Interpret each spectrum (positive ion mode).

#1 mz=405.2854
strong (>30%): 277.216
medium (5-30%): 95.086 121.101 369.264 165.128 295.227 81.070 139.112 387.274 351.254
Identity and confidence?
Tentatively the lipid MG 18:1;O3 (C21H40O7, [M+H]+). It comes off at 8.4 min.
Annotated peaks: 81.070 = C6H9+; 95.086 = C7H11+; 121.101 = C9H13+; 139.112 = C9H15O+; 165.128 = C11H17O+; 277.216 = C18H29O2+; 295.227 = C18H31O3+; 351.254 = C21H35O4+ (3 H2O lost); 369.264 = C21H37O5+ (2 H2O lost); 387.274 = C21H39O6+ (H2O lost)

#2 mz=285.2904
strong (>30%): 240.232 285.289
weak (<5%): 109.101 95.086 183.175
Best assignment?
[M+H]+ of C17H36N2O; probably N-[3-(Dimethylamino)propyl]dodecanamide, CCCCCCCCCCCC(=O)NCCCN(C)C or a near isomer. Class: Fatty Acyls. It comes off at 8.5 min.
Possible structures for C17H36N2O [M+H]+ (probability): N-[3-(Dimethylamino)propyl]dodecanamide, CCCCCCCCCCCC(=O)NCCCN(C)C: 0.88; something else: 0.12
Annotated peaks: 240.232 = C15H30NO+ (C2H7N lost); 285.289 = C17H37N2O+ precursor

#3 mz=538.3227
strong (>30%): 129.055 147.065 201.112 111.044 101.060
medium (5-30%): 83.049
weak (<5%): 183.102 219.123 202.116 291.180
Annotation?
C25H48NO11+; most likely C25H44O11 as [M+NH4]+. No structure assigned. It comes off at 8.5 min.
Annotated peaks: 83.049 = C5H7O+; 101.060 = C5H9O2+; 111.044 = C6H7O2+; 147.065 = C6H11O4+; 183.102 = C10H15O3+; 201.112 = C10H17O4+

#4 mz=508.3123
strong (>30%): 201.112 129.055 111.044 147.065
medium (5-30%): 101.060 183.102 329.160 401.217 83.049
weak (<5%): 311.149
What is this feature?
Likely O=C(CCCCC(=O)OCCCCOC(=O)CCCCC(=O)OCCCCO)OCCCCO (C24H42O10, [M+NH4]+). Class: Carboxylic acids and derivatives. It comes off at 8.6 min.
Possible structures for C24H42O10 [M+NH4]+ (probability): O=C(CCCCC(=O)OCCCCOC(=O)CCCCC(=O)OCCCCO)OCCCCO: 0.78; something else: 0.22
Annotated peaks: 83.049 = C5H7O+; 101.060 = C5H9O2+; 111.044 = C6H7O2+; 147.065 = C6H11O4+; 183.102 = C10H15O3+; 201.112 = C10H17O4+ (*C(=O)CCCCC(=O)OCCCCO)

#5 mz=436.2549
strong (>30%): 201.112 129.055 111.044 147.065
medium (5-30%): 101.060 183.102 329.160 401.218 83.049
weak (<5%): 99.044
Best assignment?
Tentatively (AA-BD)2 linear, O=C(O)CCCCC(=O)OCCCCOC(=O)CCCCC(=O)OCCCCO (C20H34O9, [M+NH4]+). Class: Hydroxy acids and derivatives. It comes off at 8.6 min.
Possible structures for C20H34O9 [M+NH4]+ (probability): (AA-BD)2 linear, O=C(O)CCCCC(=O)OCCCCOC(=O)CCCCC(=O)OCCCCO: 0.63; something else: 0.37
Annotated peaks: 83.049 = C5H7O+; 99.044 = C5H7O2+; 101.060 = C5H9O2+; 111.044 = C6H7O2+; 147.065 = C6H11O4+; 183.102 = C10H15O3+; 201.112 = C10H17O4+; 401.218 = C20H33O8+ (H2O + NH3 lost)

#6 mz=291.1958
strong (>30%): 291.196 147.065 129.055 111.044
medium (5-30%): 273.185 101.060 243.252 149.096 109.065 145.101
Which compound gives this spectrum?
Composition C18H27O3+; not identified further. It comes off at 8.6 min.
Annotated peaks: 101.060 = C5H9O2+; 109.065 = C7H9O+; 111.044 = C6H7O2+; 145.101 = C11H13+; 149.096 = C10H13O+; 273.185 = C18H25O2+ (H2O lost); 291.196 = C18H27O3+ precursor

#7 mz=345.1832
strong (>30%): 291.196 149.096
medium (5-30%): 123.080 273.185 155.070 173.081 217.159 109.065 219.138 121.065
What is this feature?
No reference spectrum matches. No formula scored well. Fragments with one fitting formula: 173.081 C8H13O4+, 155.070 C8H11O3+, 149.096 C10H13O+, 123.080 C8H11O+, 121.065 C8H9O+, 109.065 C7H9O+. It comes off at 8.6 min.

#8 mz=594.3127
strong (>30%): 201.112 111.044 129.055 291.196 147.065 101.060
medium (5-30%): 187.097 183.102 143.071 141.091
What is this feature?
C27H48NO13+; most likely C27H44O13 as [M+NH4]+. No structure assigned. It comes off at 8.7 min.
Annotated peaks: 101.060 = C5H9O2+; 111.044 = C6H7O2+; 141.091 = C8H13O2+; 143.071 = C7H11O3+; 147.065 = C6H11O4+; 183.102 = C10H15O3+; 187.097 = C9H15O4+; 201.112 = C10H17O4+; 291.196 = C18H27O3+

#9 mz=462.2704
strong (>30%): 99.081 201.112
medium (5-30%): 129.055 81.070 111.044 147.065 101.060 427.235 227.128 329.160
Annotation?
C22H40NO9+; most likely C22H36O9 as [M+NH4]+. No structure assigned. It comes off at 8.7 min.
Annotated peaks: 81.070 = C6H9+; 99.081 = C6H11O+; 101.060 = C5H9O2+; 111.044 = C6H7O2+; 147.065 = C6H11O4+; 201.112 = C10H17O4+; 227.128 = C12H19O4+; 329.160 = C16H25O7+

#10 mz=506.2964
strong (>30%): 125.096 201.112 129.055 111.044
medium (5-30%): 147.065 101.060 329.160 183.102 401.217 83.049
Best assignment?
C24H44NO10+; most likely C24H40O10 as [M+NH4]+. No structure assigned. It comes off at 8.7 min.
Annotated peaks: 83.049 = C5H7O+; 101.060 = C5H9O2+; 111.044 = C6H7O2+; 125.096 = C8H13O+; 147.065 = C6H11O4+; 183.102 = C10H15O3+; 201.112 = C10H17O4+; 329.160 = C16H25O7+; 401.217 = C20H33O8+

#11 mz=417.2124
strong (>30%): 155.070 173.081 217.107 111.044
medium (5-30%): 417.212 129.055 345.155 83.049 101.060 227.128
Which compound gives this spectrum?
C20H33O9+; most likely C20H32O9 as [M+H]+. No structure assigned. It comes off at 8.8 min.
Possible structures for C20H32O9 [M+H]+ (probability): O=C1CCCCC(=O)OCCOCCOC(=O)CCCCC(=O)OCCCCO1 (in silico): 0.12; CC1CCOC(=O)CCCCC(=O)OCCOCCOC(=O)CCCCC(=O)O1 (in silico): 0.03; something else: 0.85
Annotated peaks: 83.049 = C5H7O+; 101.060 = C5H9O2+; 111.044 = C6H7O2+; 155.070 = C8H11O3+; 173.081 = C8H13O4+; 217.107 = C10H17O5+; 227.128 = C12H19O4+; 345.155 = C16H25O8+ (C4H8O lost); 417.212 = C20H33O9+ precursor

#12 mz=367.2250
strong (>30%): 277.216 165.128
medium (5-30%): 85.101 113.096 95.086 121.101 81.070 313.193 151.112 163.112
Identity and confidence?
Ion formula probably C18H36ClO5+. It comes off at 8.8 min.
Annotated peaks: 81.070 = C6H9+; 85.101 = C6H13+; 95.086 = C7H11+; 113.096 = C7H13O+; 121.101 = C9H13+; 151.112 = C10H15O+; 163.112 = C11H15O+; 165.128 = C11H17O+; 277.216 = C18H29O2+ (H7ClO3 lost); 313.193 = C18H30ClO2+ (3 H2O lost)

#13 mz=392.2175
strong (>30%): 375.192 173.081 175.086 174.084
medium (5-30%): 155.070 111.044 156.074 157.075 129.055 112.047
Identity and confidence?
Probably not a sample metabolite as such: magnesium adduct ion, MgC18H37O5Cl+. It comes off at 8.8 min.

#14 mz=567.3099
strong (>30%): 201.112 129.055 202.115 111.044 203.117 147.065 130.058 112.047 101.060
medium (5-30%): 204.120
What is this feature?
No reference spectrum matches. No formula scored well. Fragments with one fitting formula: 147.065 C6H11O4+, 111.044 C6H7O2+, 101.060 C5H9O2+. It comes off at 8.8 min.

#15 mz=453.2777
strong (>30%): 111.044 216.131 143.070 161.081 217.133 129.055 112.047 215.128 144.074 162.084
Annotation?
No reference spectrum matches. No formula scored well. Fragments with one fitting formula: 161.081 C7H13O4+, 143.070 C7H11O3+, 111.044 C6H7O2+. It comes off at 8.8 min.

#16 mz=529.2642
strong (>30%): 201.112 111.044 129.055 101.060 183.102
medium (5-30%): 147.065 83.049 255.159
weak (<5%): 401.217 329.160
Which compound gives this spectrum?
Ion formula probably C26H41O11+. Another ion of the same compound would help confirm this. It comes off at 8.9 min.
Annotated peaks: 83.049 = C5H7O+; 101.060 = C5H9O2+; 111.044 = C6H7O2+; 147.065 = C6H11O4+; 183.102 = C10H15O3+; 201.112 = C10H17O4+; 255.159 = C14H23O4+; 401.217 = C20H33O8+

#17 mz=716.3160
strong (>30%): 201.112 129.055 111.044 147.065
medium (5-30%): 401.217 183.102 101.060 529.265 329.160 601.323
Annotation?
C30H54NO16S+; most likely C30H50O16S as [M+NH4]+. No structure assigned. It comes off at 8.9 min.
Possible structures for C30H50O16S [M+NH4]+ (probability): O=C(O)CCCCC(=O)OCCCCOC(=O)CCCCC(=O)OCCCCOC(=O)CCCCC(=O)OCCCCOS(=O)(=O)O (in silico): 0.11; something else: 0.89
Annotated peaks: 101.060 = C5H9O2+; 111.044 = C6H7O2+; 147.065 = C6H11O4+; 183.102 = C10H15O3+; 201.112 = C10H17O4+; 329.160 = C16H25O7+; 401.217 = C20H33O8+; 529.265 = C26H41O11+

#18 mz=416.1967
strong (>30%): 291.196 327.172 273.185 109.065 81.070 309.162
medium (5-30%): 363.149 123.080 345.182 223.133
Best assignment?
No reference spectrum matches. No formula scored well. Fragments with one fitting formula: 123.080 C8H11O+, 109.065 C7H9O+, 81.070 C6H9+. It comes off at 8.9 min.

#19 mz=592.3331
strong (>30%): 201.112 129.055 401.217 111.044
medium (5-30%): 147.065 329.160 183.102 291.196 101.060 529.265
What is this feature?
C28H50NO12+; most likely C28H46O12 as [M+NH4]+. No structure assigned. It comes off at 9.0 min.
Annotated peaks: 101.060 = C5H9O2+; 111.044 = C6H7O2+; 147.065 = C6H11O4+; 183.102 = C10H15O3+; 201.112 = C10H17O4+; 291.196 = C18H27O3+; 329.160 = C16H25O7+; 401.217 = C20H33O8+; 529.265 = C26H41O11+ (C2H9NO lost)

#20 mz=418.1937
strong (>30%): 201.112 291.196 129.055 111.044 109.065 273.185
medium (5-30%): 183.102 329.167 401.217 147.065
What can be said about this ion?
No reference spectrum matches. No formula scored well. Fragments with one fitting formula: 147.065 C6H11O4+, 111.044 C6H7O2+, 109.065 C7H9O+. It comes off at 9.0 min.

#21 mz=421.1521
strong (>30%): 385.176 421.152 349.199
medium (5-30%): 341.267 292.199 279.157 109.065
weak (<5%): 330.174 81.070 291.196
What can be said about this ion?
Ion formula probably C18H32Cl2NaO5+. It comes off at 9.0 min.

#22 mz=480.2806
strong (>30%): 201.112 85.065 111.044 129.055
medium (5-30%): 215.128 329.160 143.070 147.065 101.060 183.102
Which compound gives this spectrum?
Tentatively O=C(CCCCC(=O)OCCCCOC(=O)CCC(=O)OCCCCO)OCCCCO or a related isomer (C22H38O10, [M+NH4]+). It comes off at 9.0 min.
Annotated peaks: 85.065 = C5H9O+; 101.060 = C5H9O2+; 111.044 = C6H7O2+; 143.070 = C7H11O3+; 147.065 = C6H11O4+; 183.102 = C10H15O3+; 201.112 = C10H17O4+; 215.128 = C11H19O4+

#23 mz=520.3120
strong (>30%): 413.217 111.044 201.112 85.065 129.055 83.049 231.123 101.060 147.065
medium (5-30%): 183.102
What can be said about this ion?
C25H46NO10+; most likely C25H42O10 as [M+NH4]+. No structure assigned. It comes off at 9.0 min.
Annotated peaks: 83.049 = C5H7O+; 85.065 = C5H9O+; 101.060 = C5H9O2+; 111.044 = C6H7O2+; 147.065 = C6H11O4+; 183.102 = C10H15O3+; 201.112 = C10H17O4+; 231.123 = C11H19O5+

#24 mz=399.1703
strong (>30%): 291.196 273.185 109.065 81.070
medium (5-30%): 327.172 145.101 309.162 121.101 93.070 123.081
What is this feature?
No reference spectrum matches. No formula scored well. Fragments with one fitting formula: 145.101 C11H13+, 123.081 C8H11O+, 121.101 C9H13+, 109.065 C7H9O+, 93.070 C7H9+, 81.070 C6H9+. It comes off at 9.0 min.

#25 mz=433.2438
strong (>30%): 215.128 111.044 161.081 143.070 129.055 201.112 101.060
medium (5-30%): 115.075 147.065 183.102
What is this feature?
C21H37O9+; most likely C21H36O9 as [M+H]+. No structure assigned. It comes off at 9.0 min.
Annotated peaks: 101.060 = C5H9O2+; 111.044 = C6H7O2+; 115.075 = C6H11O2+; 143.070 = C7H11O3+; 147.065 = C6H11O4+; 161.081 = C7H13O4+; 183.102 = C10H15O3+; 201.112 = C10H17O4+; 215.128 = C11H19O4+

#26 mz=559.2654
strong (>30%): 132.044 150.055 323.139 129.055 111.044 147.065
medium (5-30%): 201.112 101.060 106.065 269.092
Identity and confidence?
C29H39N2O9+; most likely C29H38N2O9 as [M+H]+. No structure assigned. It comes off at 9.1 min.
Annotated peaks: 101.060 = C5H9O2+; 106.065 = C7H8N+; 111.044 = C6H7O2+; 132.044 = C8H6NO+; 147.065 = C6H11O4+; 150.055 = C8H8NO2+; 201.112 = C10H17O4+; 269.092 = C15H13N2O3+; 323.139 = C19H19N2O3+

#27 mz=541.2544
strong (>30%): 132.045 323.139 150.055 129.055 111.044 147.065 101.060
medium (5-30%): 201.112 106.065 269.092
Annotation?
Ion formula probably C29H37N2O8+. Another ion of the same compound would help confirm this. It comes off at 9.1 min.
Annotated peaks: 101.060 = C5H9O2+; 106.065 = C7H8N+; 111.044 = C6H7O2+; 132.045 = C8H6NO+; 147.065 = C6H11O4+; 150.055 = C8H8NO2+; 201.112 = C10H17O4+; 269.092 = C15H13N2O3+; 323.139 = C19H19N2O3+

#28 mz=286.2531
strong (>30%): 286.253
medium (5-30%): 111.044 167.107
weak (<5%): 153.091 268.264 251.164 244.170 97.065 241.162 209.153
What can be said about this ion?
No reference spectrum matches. No formula scored well. It comes off at 9.1 min.

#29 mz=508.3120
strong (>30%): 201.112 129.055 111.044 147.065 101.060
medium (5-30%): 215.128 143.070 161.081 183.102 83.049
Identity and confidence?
Likely O=C(CCCCC(=O)OCCCCOC(=O)CCCCC(=O)OCCCCO)OCCCCO (C24H42O10, [M+NH4]+). It comes off at 9.1 min.
Possible structures for C24H42O10 [M+NH4]+ (probability): O=C(CCCCC(=O)OCCCCOC(=O)CCCCC(=O)OCCCCO)OCCCCO: 0.75; something else: 0.25
Annotated peaks: 83.049 = C5H7O+; 101.060 = C5H9O2+; 111.044 = C6H7O2+; 143.070 = C7H11O3+; 147.065 = C6H11O4+; 161.081 = C7H13O4+; 183.102 = C10H15O3+; 201.112 = C10H17O4+ (*C(=O)CCCCC(=O)OCCCCO); 215.128 = C11H19O4+

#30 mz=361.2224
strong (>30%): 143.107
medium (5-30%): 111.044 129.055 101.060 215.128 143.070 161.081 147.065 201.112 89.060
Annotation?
Tentatively 6-[6-(6-hydroxyhexanoyloxy)hexanoyloxy]hexanoic acid, O=C(O)CCCCCOC(=O)CCCCCOC(=O)CCCCCO or a related isomer (C18H32O7, [M+H]+). Class: Fatty Acyls. It comes off at 9.2 min.
Annotated peaks: 89.060 = C4H9O2+; 101.060 = C5H9O2+; 111.044 = C6H7O2+; 143.070 = C7H11O3+; 143.107 = C8H15O2+; 147.065 = C6H11O4+; 161.081 = C7H13O4+; 201.112 = C10H17O4+; 215.128 = C11H19O4+

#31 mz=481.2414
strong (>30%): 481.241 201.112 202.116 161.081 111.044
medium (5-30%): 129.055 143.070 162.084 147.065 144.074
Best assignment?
C23H38NaO9+; most likely C23H38O9 as [M+Na]+. No structure assigned. Another ion of the same compound would help confirm this. It comes off at 9.2 min.
Annotated peaks: 111.044 = C6H7O2+; 143.070 = C7H11O3+; 147.065 = C6H11O4+; 161.081 = C7H13O4+; 201.112 = C10H17O4+; 481.241 = C23H38NaO9+ precursor

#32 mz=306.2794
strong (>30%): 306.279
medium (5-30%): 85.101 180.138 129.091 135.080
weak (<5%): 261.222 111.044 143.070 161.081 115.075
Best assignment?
C20H36NO+; most likely C20H35NO as [M+H]+. No structure assigned. It comes off at 9.2 min.
Annotated peaks: 85.101 = C6H13+; 135.080 = C9H11O+; 180.138 = C11H18NO+; 261.222 = C18H29O+ (C2H7N lost); 306.279 = C20H36NO+ precursor

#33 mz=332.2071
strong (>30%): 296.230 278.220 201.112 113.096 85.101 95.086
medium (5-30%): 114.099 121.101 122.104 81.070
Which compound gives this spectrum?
Composition C16H30NO6+; not identified further. A better scan would help confirm this. It comes off at 9.2 min.

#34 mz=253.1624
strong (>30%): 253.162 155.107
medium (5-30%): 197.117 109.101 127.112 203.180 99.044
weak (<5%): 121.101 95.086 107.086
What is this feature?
Ion formula probably C15H25OS+. Another ion of the same compound would help confirm this. It comes off at 9.3 min.

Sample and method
Source given for the study: environmental samples
Acquired on: Q Exactive
Preparation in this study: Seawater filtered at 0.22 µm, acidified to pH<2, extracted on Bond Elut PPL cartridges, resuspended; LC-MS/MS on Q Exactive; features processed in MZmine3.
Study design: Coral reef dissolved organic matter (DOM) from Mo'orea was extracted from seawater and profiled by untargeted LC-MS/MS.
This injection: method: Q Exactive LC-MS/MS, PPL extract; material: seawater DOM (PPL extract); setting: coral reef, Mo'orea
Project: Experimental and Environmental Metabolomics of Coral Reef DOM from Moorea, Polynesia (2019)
